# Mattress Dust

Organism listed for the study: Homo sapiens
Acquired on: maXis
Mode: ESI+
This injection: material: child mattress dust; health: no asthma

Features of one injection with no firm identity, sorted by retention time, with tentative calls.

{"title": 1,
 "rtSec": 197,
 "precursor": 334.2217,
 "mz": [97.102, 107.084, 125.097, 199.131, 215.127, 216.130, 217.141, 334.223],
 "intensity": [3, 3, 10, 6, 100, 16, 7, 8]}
Candidate ion formulas, none certain: C16H32NO6+ (84% of fragment height). Under C16H32NO6+: fragment formulas: 217.141 C11H21O4+, 215.127 C11H19O4+, 199.131 C11H19O3+, 125.097 C8H13O+.

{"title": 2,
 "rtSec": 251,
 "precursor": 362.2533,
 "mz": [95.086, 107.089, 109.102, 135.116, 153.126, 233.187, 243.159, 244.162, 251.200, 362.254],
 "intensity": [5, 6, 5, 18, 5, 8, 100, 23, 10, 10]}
Candidate ion formulas, none certain: C18H36NO6+ (79% of fragment height). Under C18H36NO6+: fragments: 251.200 C16H27O2+, 243.159 C13H23O4+, 233.187 C16H25O+, 153.126 C10H17O+, 135.116 C10H15+, 109.102 C8H13+, 95.086 C7H11+.

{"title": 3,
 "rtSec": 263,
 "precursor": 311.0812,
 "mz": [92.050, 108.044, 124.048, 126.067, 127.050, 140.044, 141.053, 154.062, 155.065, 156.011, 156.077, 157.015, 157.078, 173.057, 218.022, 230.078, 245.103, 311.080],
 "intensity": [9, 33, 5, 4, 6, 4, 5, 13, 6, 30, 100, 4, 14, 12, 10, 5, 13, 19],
 "label": ["C6H6N+ (piece *c1ccc(N)cc1)", "C6H6NO+", "", "C5H8N3O+", "C5H7N2O2+", "C5H6N3O2+", "", "C6H8N3O2+ (piece *Nc1cc(OC)nc(OC)n1)", "", "C6H6NO2S+ (piece *S(=O)(=O)c1ccc(N)cc1)", "C6H10N3O2+ (piece *Nc1cc(OC)nc(OC)n1)", "", "", "C6H9N2O4+", "", "", "C12H13N4O2+ loss of H2O2S", "precursor"]}
Likely Sulfadimethoxine, COc1cc(NS(=O)(=O)c2ccc(N)cc2)nc(OC)n1 (C12H14N4O4S, [M+H]+). Class: Benzene and substituted derivatives.
Possible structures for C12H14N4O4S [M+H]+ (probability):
Sulfadimethoxine, COc1cc(NS(=O)(=O)c2ccc(N)cc2)nc(OC)n1 0.78
sulphamoprine, COc1cc(OC)nc(NS(=O)(=O)c2ccc(N)cc2)n1 0.09
Sulfadoxine, COc1ncnc(NS(=O)(=O)c2ccc(N)cc2)c1OC 0.05
other 0.08

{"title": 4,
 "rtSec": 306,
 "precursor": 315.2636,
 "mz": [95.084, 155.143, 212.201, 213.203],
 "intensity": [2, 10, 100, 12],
 "label": ["", "C10H19O+", "C13H26NO+", ""]}
Tentatively 2-[3-(decanoylamino)propyl-dimethylazaniumyl]acetate, CCCCCCCCCC(=O)NCCC[N+](C)(C)CC(=O)[O-] (C17H34N2O3, [M+H]+).
Possible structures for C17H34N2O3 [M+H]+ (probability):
2-[3-(decanoylamino)propyl-dimethylazaniumyl]acetate, CCCCCCCCCC(=O)NCCC[N+](C)(C)CC(=O)[O-] 0.54
other 0.46

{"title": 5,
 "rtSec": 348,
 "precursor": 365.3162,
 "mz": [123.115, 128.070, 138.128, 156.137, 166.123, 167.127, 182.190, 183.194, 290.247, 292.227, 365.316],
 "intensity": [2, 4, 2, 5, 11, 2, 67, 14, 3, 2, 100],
 "label": ["", "C6H10NO2+", "", "C9H18NO+", "C10H16NO+", "", "C12H24N+", "", "C19H32NO+ loss of C3H9NO", "", "precursor"]}
Ion C22H41N2O2+, likely [M+H]+ of C22H40N2O2; structure open.
Possible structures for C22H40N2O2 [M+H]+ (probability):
CCCCCCN1C(=O)C2(CC(C)(C)NC(C)(C)C2)OC12CCCCC2 0.25
CC1(C)CC2(CC(C)(C)N1)OC1(CCCCCCCCCCC1)NC2=O 0.23
CCCCCCCCC1CC2(C1)NC(=O)C1(CC(C)(C)NC(C)(C)C1)O2 0.06
CC1(C)NCCC2(OC3(CCCCCCCCCCC3)NC2=O)C1(C)C 0.05
other 0.41

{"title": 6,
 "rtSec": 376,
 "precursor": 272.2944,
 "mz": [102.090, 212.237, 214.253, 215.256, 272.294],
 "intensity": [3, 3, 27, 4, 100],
 "label": ["C5H12NO+", "C14H30N+ loss of C3H8O", "C14H32N+ loss of C3H6O", "", "precursor"]}
Best ion formula, uncertain: C17H38NO+. Class: Organonitrogen compounds.
Possible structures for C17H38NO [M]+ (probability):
dibutyl-hexyl-(3-hydroxypropyl)azanium, CCCCCC[N+](CCCC)(CCCC)CCCO 0.07
dodecyl-(1-hydroxypropyl)-dimethylazanium, CCCCCCCCCCCC[N+](C)(C)C(O)CC 0.04
butyl-(3-hydroxypropyl)-dipentylazanium, CCCCC[N+](CCCC)(CCCO)CCCCC 0.04
dodecyl-(2-hydroxypropyl)-dimethylazanium, CCCCCCCCCCCC[N+](C)(C)CC(C)O 0.03
other 0.82

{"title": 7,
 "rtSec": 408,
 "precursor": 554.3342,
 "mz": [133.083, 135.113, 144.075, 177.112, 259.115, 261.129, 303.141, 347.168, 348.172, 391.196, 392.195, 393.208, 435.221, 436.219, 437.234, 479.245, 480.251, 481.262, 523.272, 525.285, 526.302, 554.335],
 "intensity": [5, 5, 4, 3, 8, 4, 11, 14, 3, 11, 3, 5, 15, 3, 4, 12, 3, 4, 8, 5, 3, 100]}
Mass differences fit C2H4 to 526.302. Low-mass fragments fit 144.075 C5H10N3O2+.

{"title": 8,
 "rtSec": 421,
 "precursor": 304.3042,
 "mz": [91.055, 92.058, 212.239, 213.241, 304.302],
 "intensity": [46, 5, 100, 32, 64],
 "label": ["C7H7+", "", "C14H30N+ loss of C7H8", "", "precursor"]}
Best ion formula, uncertain: C21H38N+.

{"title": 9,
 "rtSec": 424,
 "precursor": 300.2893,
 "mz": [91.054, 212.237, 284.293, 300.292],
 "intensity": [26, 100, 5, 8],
 "label": ["C7H7+", "C14H30N+ loss of C4H8O2", "", "precursor"]}
Ion C18H38NO2+, likely [M+H]+ of C18H37NO2; structure open.

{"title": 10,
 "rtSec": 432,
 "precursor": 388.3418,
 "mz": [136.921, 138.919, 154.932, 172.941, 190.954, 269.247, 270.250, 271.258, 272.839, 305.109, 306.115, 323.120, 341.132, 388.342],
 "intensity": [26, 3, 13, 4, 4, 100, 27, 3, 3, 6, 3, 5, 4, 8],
 "label": ["", "", "", "", "", "C17H33O2+", "", "", "", "", "", "", "", "precursor"]}
Ion C22H46NO4+, likely [M]+ of C22H46NO4; structure open.
Possible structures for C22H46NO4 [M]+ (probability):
CCCCCCCCCCCCCCC(=O)OCC[N+](C)(CCO)CCO (in silico) 0.16
CCCCCCCCCCCCCC(=O)OCCC[N+](C)(CCO)CCO (in silico) 0.03
other 0.81

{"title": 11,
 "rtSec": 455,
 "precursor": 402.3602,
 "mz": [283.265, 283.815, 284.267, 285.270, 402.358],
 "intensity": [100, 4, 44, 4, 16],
 "label": ["C18H35O2+", "", "", "", "precursor"]}
Likely 2-hexadecanoyloxyethyl-bis(2-hydroxyethyl)-methylazanium, CCCCCCCCCCCCCCCC(=O)OCC[N+](C)(CCO)CCO or a close isomer (C23H48NO4, [M]+).
Possible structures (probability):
2-hexadecanoyloxyethyl-bis(2-hydroxyethyl)-methylazanium, CCCCCCCCCCCCCCCC(=O)OCC[N+](C)(CCO)CCO as [M]+ 0.70
2-[2-[2-(methylamino)ethoxy]ethoxy]ethyl hexadecanoate, CCCCCCCCCCCCCCCC(=O)OCCOCCOCCNC as [M+H]+ 0.03
other 0.27

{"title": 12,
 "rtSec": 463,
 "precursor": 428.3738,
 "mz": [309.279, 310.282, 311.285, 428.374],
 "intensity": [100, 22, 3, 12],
 "label": ["C20H37O2+", "", "", "precursor"]}
[M]+ of C25H50NO4; a weak lead is CCCCCCCCC=CCCCCCCCC(=O)OCC[N+](C)(CCO)CCO or something close to it.
Possible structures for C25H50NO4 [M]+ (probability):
CCCCCCCCC=CCCCCCCCC(=O)OCC[N+](C)(CCO)CCO 0.59
other 0.41

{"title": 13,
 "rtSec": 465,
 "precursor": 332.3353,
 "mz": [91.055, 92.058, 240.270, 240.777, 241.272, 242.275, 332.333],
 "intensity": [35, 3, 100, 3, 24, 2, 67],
 "label": ["C7H7+", "", "C16H34N+ loss of C7H8", "", "", "", "precursor"]}
[M]+ of C23H42N; a weak lead is Benzyl-dimethyl-tetradecylammonium, CCCCCCCCCCCCCC[N+](C)(C)Cc1ccccc1 or something close to it.
Possible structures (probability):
Benzyl-dimethyl-tetradecylammonium, CCCCCCCCCCCCCC[N+](C)(C)Cc1ccccc1 as [M]+ 0.36
N-benzylhexadecan-1-amine, CCCCCCCCCCCCCCCCNCc1ccccc1 as [M+H]+ 0.03
other 0.61

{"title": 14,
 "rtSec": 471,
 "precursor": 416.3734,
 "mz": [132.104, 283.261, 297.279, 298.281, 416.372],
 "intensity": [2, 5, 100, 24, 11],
 "label": ["", "C18H35O2+", "C19H37O2+", "", "precursor"]}
Best ion formula, uncertain: C24H50NO4+.
Possible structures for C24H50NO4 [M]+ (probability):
CCCCCCCCCCCCCCCCC(=O)OCC[N+](C)(CCO)CCO (in silico) 0.11
other 0.89

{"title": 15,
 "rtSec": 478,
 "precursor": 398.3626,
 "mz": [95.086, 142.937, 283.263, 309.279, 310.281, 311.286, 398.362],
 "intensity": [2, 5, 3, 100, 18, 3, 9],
 "label": ["", "", "", "C20H37O2+ loss of C4H11NO", "", "", "precursor"]}
[M]+ of C24H48NO3; a weak lead is CCCCCCCCC=CCCCCCCCC(=O)OCC[N+](C)(C)CCO or something close to it. Class: Fatty Acyls.
Possible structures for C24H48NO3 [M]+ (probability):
CCCCCCCCC=CCCCCCCCC(=O)OCC[N+](C)(C)CCO 0.58
other 0.42

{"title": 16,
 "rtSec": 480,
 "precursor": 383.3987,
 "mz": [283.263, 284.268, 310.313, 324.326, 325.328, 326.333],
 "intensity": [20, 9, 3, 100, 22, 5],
 "label": ["", "", "", "C21H42NO+ loss of C3H9N", "", ""]}
[M]+ of C24H51N2O; a weak lead is trimethyl-[3-(octadecanoylamino)propyl]azanium, CCCCCCCCCCCCCCCCCC(=O)NCCC[N+](C)(C)C or something close to it.
Possible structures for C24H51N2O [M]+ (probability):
trimethyl-[3-(octadecanoylamino)propyl]azanium, CCCCCCCCCCCCCCCCCC(=O)NCCC[N+](C)(C)C 0.42
trimethyl-[2-[methyl(octadecanoyl)amino]ethyl]azanium, CCCCCCCCCCCCCCCCCC(=O)N(C)CC[N+](C)(C)C 0.04
other 0.54

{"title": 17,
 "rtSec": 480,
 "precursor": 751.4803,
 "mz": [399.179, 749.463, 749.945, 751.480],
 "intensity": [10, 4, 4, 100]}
Best ion formula, uncertain: C36H72NaO14+. Another ion of the same compound would help confirm this.

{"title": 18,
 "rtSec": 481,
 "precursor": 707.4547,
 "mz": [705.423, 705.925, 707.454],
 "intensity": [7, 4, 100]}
Best ion formula, uncertain: C34H68NaO13+. This scan alone may not settle the call.

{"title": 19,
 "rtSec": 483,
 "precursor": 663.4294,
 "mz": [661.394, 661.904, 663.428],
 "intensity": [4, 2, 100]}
Best ion formula, uncertain: C32H64NaO12+. This scan alone may not settle the call.
